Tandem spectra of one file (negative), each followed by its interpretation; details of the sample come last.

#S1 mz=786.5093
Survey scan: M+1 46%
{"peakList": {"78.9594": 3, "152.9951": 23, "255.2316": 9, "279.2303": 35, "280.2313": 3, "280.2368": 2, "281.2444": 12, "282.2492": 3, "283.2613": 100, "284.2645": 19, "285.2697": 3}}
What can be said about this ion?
Tentative composition C45H73NO8P-. Some main peaks are unassigned, so the spectrum may be mixed. tR 13.4 min. Collision energy 45.

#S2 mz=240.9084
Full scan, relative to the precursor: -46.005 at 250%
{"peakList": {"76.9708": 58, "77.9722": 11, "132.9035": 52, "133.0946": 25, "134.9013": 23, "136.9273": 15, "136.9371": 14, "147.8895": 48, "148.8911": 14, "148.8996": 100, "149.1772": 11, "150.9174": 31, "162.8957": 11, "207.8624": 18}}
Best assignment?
Likely inorganic or metal-containing ion. (p = 0.80). tR 14.7 min. Collision energy 45.

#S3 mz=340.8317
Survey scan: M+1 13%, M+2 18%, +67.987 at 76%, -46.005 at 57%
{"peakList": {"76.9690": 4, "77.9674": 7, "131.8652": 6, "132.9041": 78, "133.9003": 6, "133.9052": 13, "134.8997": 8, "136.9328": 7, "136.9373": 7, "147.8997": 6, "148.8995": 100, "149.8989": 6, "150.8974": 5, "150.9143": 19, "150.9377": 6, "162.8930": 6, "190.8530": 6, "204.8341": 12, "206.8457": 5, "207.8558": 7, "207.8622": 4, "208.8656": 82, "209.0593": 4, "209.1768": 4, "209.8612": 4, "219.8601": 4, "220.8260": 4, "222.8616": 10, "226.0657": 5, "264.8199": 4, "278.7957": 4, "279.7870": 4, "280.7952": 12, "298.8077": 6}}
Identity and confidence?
Likely inorganic or metal-containing ion. (p = 0.80). tR 14.7 min. Collision energy 45.

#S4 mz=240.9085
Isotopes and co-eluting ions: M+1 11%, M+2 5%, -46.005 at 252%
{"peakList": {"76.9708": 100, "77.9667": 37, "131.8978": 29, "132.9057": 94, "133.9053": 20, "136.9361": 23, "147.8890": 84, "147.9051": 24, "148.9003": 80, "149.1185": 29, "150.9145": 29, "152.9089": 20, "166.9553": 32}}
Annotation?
Likely inorganic or metal-containing ion. This scan alone may not settle the call. (p = 0.78). tR 14.6 min. Collision energy 45.

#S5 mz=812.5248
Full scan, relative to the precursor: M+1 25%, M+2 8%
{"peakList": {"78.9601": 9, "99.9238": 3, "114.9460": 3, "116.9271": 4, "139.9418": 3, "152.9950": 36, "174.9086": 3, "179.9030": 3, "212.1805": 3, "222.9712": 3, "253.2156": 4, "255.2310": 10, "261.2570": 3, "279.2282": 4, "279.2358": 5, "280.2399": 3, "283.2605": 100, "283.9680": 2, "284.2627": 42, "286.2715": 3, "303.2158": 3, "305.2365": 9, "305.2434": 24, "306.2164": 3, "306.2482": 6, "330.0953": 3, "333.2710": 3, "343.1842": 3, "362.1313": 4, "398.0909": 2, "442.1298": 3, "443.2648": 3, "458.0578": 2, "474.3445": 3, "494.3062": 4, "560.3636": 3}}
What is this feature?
Tentative composition C45H76NNaO8P-. Class: Glycerophospholipids. This ion alone may not settle the call. (p = 0.85). tR 12.5 min. Collision energy 45.
Assigned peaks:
78.9601: O3P-
255.2310: C16H31O2-
279.2282: C16H32NaO2-

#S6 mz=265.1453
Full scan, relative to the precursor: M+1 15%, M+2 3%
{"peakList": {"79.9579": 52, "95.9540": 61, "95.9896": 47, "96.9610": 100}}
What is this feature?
Tentative composition C15H21O4-. Some main peaks are unassigned, so the spectrum may be mixed. tR 13.1 min. Collision energy 45.

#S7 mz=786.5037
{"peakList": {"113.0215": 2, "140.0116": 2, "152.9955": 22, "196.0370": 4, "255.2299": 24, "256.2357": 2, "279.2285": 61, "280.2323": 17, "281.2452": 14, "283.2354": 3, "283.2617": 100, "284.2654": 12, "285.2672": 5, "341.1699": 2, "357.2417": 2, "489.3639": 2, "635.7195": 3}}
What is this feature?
Tentative composition C45H73NO8P-. tR 12.9 min. Collision energy 45.

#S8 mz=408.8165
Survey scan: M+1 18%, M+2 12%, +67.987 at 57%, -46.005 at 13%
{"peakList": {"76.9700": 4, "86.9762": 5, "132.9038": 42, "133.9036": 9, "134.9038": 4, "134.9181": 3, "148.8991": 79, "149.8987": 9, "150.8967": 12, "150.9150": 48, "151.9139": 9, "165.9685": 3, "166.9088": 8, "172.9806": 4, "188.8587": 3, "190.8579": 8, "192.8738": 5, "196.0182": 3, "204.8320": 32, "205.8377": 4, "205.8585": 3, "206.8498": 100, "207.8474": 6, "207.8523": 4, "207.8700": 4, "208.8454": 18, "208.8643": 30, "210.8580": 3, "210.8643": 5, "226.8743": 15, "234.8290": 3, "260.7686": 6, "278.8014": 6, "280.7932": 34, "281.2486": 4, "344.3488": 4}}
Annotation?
Likely inorganic or metal-containing ion. (p = 0.80). tR 14.5 min. Collision energy 45.

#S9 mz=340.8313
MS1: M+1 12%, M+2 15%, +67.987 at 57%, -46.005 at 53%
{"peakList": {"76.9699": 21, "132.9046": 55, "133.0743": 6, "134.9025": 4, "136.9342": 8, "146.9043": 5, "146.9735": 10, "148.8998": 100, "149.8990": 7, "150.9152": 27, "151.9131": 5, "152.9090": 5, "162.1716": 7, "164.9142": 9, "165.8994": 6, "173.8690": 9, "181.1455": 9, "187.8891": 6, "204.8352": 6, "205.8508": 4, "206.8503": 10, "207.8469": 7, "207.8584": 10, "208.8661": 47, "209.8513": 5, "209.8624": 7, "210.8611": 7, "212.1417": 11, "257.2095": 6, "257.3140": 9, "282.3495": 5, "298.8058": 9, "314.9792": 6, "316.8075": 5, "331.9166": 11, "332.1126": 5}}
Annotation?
Likely inorganic or metal-containing ion. This scan alone may not settle the call. (p = 0.78). tR 14.3 min. Collision energy 45.

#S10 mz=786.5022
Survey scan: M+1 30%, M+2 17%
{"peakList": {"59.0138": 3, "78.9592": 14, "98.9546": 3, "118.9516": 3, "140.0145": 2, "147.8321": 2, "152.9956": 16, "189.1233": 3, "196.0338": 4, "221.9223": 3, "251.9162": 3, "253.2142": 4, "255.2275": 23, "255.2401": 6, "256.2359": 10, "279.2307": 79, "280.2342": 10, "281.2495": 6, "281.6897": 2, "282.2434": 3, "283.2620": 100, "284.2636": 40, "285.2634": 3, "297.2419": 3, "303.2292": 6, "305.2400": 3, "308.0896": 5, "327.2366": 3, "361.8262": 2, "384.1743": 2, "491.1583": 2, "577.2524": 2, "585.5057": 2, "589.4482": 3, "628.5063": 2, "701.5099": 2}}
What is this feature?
Tentative composition C45H73NO8P-. (p = 0.51). tR 13.0 min. Collision energy 45.
Assigned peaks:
78.9592: O3P-
152.9956: C3H6O5P-
279.2307: C18H31O2-
281.2495: C18H33O2-
283.2620: C18H35O2-
308.0896: C11H19NO7P-

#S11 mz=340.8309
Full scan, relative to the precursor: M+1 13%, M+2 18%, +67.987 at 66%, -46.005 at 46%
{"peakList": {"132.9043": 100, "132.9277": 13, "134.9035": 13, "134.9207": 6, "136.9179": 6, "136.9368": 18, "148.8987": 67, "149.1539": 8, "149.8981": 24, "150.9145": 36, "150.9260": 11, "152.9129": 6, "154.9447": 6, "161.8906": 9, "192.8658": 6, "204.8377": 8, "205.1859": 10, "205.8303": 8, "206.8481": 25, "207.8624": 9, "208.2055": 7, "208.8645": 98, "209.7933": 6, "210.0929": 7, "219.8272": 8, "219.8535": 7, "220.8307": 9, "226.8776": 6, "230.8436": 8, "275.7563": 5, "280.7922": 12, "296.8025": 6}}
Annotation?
Likely inorganic or metal-containing ion. This scan alone may not settle the call. (p = 0.78). tR 14.6 min. Collision energy 45.

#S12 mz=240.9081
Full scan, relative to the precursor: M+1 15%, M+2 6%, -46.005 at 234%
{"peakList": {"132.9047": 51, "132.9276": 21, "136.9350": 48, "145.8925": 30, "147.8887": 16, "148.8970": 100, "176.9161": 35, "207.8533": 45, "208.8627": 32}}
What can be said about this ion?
Likely inorganic or metal-containing ion. This scan alone may not settle the call. (p = 0.78). tR 15.0 min. Collision energy 45.

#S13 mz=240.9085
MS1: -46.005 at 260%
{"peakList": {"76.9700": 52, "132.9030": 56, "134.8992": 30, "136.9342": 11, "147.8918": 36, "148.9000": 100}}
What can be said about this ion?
Likely inorganic or metal-containing ion. (p = 0.80). tR 14.3 min. Collision energy 45.

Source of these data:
Mass spectrometer: Waters SYNAPT G2-S
